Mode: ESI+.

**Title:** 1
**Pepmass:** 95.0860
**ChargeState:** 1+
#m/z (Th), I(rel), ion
53.9398, 10, 
55.0550, 28, C4H7+ (C3H4 lost)
67.0548, 100, C5H7+ (C2H4 lost)
70.9428, 5, 
71.0143, 24, 
72.0285, 79, 
81.0339, 8, 
93.0701, 10, 
95.0859, 71, precursor
-> Best ion formula, uncertain: C7H11+. (p = 0.90). RT = 0.2 min

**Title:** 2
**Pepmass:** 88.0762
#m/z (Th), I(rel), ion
56.9139, 4, 
58.0659, 5, C3H8N+ (CH2O lost)
60.0451, 20, C2H6NO+ (C2H4 lost)
70.0657, 29, C4H8N+ (H2O lost)
71.0135, 20, 
88.0761, 100, precursor
-> C4H10NO+; most likely C4H9NO as [M+H]+. No structure assigned. (p = 0.82). RT = 0.1 min.
Structure candidates for C4H9NO [M+H]+, most likely first: 1-(ethylamino)ethenol, C=C(O)NCC 14%; N,3-dimethyloxiran-2-amine, CNC1OC1C 6%; 1-methylazetidin-2-ol, CN1CCC1O 5%; 2-(1-Aziridinyl)ethanol, OCCN1CC1 3%; other 72%

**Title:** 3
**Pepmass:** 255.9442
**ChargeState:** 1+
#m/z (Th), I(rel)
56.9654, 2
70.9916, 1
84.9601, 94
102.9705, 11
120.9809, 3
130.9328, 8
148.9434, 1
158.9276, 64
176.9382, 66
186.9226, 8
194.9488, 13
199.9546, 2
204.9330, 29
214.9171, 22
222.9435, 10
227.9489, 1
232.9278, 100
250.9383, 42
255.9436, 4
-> Likely inorganic or metal-containing ion. (p = 0.80). RT = 0.3 min

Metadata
MS platform: Q Exactive Plus
Run details: state: NC; extract: methanol/dichloromethane/ethyl acetate/acetonitrile 1:1:1:1; method: C18 reverse phase, positive mode, Q Exactive Plus; material: backyard soil; setting: city: Wilmington
Dataset: Universtiy of Oklahoma USA soils 2019
Tags: soil, citizen science
MassIVE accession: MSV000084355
